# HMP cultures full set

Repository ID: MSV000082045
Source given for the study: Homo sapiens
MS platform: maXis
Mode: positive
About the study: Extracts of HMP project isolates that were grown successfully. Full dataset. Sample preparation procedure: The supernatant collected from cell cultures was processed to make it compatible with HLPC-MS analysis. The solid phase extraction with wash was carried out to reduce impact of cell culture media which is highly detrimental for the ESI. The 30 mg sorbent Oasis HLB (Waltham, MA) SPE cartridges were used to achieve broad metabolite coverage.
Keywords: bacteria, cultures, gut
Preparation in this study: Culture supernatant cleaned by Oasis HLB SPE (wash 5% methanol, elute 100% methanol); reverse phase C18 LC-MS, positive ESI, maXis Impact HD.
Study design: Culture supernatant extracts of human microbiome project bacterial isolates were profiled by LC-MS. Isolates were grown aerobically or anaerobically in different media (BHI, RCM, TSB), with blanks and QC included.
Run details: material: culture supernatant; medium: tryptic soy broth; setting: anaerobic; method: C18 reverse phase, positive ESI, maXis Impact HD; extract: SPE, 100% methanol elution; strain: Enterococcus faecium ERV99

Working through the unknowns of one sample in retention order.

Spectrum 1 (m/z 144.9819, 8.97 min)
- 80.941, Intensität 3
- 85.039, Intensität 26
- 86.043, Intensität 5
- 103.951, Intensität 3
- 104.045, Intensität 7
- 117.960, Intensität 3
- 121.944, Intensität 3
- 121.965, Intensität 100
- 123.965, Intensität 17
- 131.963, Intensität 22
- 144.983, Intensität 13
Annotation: Reads as inorganic or metal-containing ion. Confidence 0.80.

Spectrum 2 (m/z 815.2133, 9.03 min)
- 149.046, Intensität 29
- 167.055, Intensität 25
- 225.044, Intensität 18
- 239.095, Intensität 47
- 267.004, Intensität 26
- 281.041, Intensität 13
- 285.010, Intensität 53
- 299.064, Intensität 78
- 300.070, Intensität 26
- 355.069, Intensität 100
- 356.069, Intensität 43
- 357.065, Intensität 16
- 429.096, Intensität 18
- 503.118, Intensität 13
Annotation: Reads as siloxane background ion. This scan alone may not settle the call. Confidence 0.93.

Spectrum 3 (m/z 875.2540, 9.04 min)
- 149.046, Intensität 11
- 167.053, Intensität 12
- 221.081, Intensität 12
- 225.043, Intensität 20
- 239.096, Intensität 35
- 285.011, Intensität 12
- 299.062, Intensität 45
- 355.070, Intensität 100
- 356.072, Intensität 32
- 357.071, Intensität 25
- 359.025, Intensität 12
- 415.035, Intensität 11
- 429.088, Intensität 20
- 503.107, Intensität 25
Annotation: Reads as siloxane background ion. Confidence 0.95.

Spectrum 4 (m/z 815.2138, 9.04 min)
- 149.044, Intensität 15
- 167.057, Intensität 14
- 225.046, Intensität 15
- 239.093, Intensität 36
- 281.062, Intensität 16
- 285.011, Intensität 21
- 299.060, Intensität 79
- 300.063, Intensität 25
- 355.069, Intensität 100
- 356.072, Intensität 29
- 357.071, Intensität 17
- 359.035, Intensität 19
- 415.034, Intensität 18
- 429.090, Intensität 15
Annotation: Reads as siloxane background ion. Confidence 0.95.

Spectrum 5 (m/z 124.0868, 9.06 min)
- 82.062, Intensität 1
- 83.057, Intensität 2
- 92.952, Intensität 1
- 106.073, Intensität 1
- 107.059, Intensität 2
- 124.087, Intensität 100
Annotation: Composition C6H10N3+; not identified further. This scan alone may not settle the call.

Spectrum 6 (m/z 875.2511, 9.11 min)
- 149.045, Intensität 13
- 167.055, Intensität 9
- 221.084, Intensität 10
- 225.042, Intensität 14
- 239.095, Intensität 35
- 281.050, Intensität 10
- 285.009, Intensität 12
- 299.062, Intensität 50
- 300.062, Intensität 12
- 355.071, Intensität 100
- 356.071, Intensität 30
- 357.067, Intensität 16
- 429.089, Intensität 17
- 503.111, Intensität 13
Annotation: Reads as siloxane background ion. Confidence 0.95.

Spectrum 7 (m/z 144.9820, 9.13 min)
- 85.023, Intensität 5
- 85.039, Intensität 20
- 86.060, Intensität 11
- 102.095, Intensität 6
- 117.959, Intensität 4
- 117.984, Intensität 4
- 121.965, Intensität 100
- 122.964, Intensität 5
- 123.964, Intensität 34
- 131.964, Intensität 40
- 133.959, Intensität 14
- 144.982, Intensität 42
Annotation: Reads as inorganic or metal-containing ion. Confidence 0.80.

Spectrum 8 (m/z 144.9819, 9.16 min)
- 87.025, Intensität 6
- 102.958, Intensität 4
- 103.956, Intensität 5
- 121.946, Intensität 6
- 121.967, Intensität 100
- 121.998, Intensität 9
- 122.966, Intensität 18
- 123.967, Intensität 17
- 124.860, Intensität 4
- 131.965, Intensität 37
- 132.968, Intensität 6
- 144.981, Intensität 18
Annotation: Reads as inorganic or metal-containing ion. Confidence 0.80.

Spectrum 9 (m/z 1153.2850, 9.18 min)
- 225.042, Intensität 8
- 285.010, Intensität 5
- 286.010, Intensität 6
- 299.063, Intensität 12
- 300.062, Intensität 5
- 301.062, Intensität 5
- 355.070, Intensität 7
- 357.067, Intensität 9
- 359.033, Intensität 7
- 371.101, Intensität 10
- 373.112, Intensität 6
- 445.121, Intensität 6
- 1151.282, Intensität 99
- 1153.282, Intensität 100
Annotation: Reads as siloxane background ion. This scan alone may not settle the call. Confidence 0.93.

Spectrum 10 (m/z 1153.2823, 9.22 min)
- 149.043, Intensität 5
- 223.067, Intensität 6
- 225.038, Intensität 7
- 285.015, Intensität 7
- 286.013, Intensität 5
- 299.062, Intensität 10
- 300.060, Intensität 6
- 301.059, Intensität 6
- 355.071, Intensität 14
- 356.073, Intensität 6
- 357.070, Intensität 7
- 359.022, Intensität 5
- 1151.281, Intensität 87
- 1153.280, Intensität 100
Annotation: Reads as siloxane background ion. This scan alone may not settle the call. Confidence 0.93.

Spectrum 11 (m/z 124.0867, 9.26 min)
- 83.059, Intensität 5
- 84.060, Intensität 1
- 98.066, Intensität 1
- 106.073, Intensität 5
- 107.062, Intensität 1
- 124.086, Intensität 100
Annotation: Composition C6H10N3+; not identified further.

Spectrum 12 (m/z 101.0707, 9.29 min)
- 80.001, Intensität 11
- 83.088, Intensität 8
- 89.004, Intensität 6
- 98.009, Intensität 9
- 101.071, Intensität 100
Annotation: Best ion formula, uncertain: C4H9N2O+.

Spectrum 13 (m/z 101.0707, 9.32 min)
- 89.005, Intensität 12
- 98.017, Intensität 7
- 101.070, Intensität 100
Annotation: Best ion formula, uncertain: C4H9N2O+. This scan alone may not settle the call.

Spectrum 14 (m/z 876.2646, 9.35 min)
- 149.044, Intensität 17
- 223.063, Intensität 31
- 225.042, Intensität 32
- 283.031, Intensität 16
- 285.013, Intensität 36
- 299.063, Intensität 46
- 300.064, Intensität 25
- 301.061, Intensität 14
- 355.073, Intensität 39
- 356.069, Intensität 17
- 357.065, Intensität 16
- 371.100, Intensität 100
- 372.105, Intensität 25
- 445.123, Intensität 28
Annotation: Reads as siloxane background ion. Confidence 0.95.

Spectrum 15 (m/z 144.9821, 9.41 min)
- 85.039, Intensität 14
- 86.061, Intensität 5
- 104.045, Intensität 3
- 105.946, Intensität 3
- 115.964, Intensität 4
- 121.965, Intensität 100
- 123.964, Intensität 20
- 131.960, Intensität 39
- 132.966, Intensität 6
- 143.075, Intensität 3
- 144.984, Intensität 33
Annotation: Reads as inorganic or metal-containing ion. Confidence 0.80.

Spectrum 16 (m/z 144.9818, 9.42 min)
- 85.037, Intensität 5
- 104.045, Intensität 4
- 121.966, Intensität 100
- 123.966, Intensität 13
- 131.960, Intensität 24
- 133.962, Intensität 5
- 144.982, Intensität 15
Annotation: Reads as inorganic or metal-containing ion. Confidence 0.80.

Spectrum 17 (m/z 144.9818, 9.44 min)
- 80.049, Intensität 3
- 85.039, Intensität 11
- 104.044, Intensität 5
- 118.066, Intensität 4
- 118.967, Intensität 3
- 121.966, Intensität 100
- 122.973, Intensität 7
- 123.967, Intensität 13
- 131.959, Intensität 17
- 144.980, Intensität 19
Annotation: Reads as inorganic or metal-containing ion. Confidence 0.80.

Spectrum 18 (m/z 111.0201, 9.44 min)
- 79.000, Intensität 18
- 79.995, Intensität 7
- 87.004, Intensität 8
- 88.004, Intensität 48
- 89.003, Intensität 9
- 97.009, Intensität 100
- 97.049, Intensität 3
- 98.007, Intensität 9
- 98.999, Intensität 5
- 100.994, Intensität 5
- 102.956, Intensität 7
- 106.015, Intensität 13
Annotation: Best ion formula, uncertain: C2H8O3P+. This scan alone may not settle the call. Some main peaks are unassigned, so the spectrum may be mixed.

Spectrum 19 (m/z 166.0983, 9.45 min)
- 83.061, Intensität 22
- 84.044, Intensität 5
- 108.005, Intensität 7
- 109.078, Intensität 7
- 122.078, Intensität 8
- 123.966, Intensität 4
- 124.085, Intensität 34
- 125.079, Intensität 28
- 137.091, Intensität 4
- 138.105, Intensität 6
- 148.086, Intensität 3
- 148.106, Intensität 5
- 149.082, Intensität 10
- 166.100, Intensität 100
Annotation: By mass alone: 84.044 C4H6NO+, 83.061 C4H7N2+.

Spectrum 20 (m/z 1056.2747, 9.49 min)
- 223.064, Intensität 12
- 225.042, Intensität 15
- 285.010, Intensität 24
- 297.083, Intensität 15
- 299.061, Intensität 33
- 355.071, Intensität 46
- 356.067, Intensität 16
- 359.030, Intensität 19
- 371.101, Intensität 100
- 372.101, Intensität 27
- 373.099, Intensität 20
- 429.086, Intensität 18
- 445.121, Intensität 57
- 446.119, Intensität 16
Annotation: Reads as siloxane background ion. Confidence 0.95.

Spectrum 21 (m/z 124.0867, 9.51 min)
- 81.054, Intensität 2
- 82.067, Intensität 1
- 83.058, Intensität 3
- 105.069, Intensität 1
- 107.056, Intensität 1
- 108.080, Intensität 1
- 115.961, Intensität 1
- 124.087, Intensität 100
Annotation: Composition C6H10N3+; not identified further.

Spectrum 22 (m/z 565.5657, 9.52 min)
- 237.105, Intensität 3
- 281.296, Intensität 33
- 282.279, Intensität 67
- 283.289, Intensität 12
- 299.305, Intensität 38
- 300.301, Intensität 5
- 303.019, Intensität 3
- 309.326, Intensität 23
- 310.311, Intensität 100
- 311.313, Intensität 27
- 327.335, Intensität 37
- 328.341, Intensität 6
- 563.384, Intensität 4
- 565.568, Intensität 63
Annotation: Likely N-[2-(hexadecanoylamino)ethyl]octadecanamide, CCCCCCCCCCCCCCCCCC(=O)NCCNC(=O)CCCCCCCCCCCCCCC or a close isomer (C36H72N2O2, [M+H]+). Confidence 0.71.
Peaks: 281.296 C18H37N2+ | 282.279 C18H36NO+ | 299.305 C18H39N2O+ | 309.326 C20H41N2+ | 310.311 C20H40NO+ | 327.335 C20H43N2O+ | 565.568 C36H73N2O2+ precursor
Possible structures for C36H72N2O2 [M+H]+ (probability): N-[2-(hexadecanoylamino)ethyl]octadecanamide, CCCCCCCCCCCCCCCCCC(=O)NCCNC(=O)CCCCCCCCCCCCCCC: 0.71 | other: 0.29

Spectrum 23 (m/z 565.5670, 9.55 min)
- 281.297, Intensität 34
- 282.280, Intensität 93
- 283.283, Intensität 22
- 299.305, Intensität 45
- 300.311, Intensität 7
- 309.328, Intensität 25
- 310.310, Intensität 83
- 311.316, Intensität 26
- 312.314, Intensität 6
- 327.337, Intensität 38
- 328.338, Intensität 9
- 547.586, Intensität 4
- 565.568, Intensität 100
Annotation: Likely N-[2-(hexadecanoylamino)ethyl]octadecanamide, CCCCCCCCCCCCCCCCCC(=O)NCCNC(=O)CCCCCCCCCCCCCCC or a close isomer (C36H72N2O2, [M+H]+). Confidence 0.72.
Peaks: 282.280 C18H36NO+ | 299.305 C18H39N2O+ | 309.328 C20H41N2+ | 310.310 C20H40NO+ | 327.337 C20H43N2O+ | 565.568 C36H73N2O2+ precursor
Possible structures for C36H72N2O2 [M+H]+ (probability): N-[2-(hexadecanoylamino)ethyl]octadecanamide, CCCCCCCCCCCCCCCCCC(=O)NCCNC(=O)CCCCCCCCCCCCCCC: 0.72 | other: 0.28

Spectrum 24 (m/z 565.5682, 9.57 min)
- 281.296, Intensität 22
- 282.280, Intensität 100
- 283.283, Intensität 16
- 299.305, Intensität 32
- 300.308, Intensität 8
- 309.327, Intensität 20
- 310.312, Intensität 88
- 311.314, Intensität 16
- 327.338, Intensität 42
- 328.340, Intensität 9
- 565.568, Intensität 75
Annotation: Likely N-[2-(hexadecanoylamino)ethyl]octadecanamide, CCCCCCCCCCCCCCCCCC(=O)NCCNC(=O)CCCCCCCCCCCCCCC or a close isomer (C36H72N2O2, [M+H]+). Class: Fatty Acyls. Confidence 0.73.
Peaks: 281.296 C18H37N2+ | 282.280 C18H36NO+ | 299.305 C18H39N2O+ | 309.327 C20H41N2+ | 310.312 C20H40NO+ | 327.338 C20H43N2O+ | 565.568 C36H73N2O2+ precursor
Possible structures for C36H72N2O2 [M+H]+ (probability): N-[2-(hexadecanoylamino)ethyl]octadecanamide, CCCCCCCCCCCCCCCCCC(=O)NCCNC(=O)CCCCCCCCCCCCCCC: 0.73 | other: 0.27

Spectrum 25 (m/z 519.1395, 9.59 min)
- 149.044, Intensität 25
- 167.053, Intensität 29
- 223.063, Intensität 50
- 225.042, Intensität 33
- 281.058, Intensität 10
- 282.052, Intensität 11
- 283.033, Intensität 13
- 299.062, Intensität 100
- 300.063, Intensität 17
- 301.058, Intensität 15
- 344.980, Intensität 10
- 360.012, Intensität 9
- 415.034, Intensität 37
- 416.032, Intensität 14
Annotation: Reads as siloxane background ion. Confidence 0.95.

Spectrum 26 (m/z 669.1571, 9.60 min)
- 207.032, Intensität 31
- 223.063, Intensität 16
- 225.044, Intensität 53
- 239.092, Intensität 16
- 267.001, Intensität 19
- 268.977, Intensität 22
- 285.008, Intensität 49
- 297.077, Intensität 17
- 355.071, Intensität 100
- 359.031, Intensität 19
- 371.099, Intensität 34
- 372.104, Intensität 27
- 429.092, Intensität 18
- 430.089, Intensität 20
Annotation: Reads as siloxane background ion. This scan alone may not settle the call. Confidence 0.93.

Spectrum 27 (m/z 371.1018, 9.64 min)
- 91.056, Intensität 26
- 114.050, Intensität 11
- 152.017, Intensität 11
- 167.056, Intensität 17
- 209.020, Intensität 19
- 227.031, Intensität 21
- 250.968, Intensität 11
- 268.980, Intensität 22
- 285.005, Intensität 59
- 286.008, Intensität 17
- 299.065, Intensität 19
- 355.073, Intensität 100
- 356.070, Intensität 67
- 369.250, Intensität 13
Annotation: Reads as siloxane background ion. Confidence 0.95.

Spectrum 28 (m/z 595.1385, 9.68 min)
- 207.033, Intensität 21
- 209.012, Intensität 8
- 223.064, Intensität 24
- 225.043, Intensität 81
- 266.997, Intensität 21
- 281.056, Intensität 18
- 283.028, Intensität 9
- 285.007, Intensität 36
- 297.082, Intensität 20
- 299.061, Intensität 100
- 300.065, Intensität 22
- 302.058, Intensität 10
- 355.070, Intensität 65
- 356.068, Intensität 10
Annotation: Reads as siloxane background ion. Confidence 0.95.

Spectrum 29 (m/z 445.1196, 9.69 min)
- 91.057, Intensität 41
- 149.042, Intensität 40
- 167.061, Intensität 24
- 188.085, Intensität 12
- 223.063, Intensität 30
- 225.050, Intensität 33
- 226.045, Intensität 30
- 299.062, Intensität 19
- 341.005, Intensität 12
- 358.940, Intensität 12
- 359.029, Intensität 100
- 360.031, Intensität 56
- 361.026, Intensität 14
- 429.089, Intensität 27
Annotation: Best ion formula, uncertain: C20H26KN2O5S+. This scan alone may not settle the call. Confidence 0.73.
Peaks: 91.057 C4H11S+ | 149.042 C9H9S+ | 188.085 C10H15KN+ | 226.045 C14H10OS+• | 299.062 C14H16KN2OS+ | 361.026 C14H14KN2O5S+ loss of C6H12 | 429.089 C19H22KN2O5S+ loss of CH4
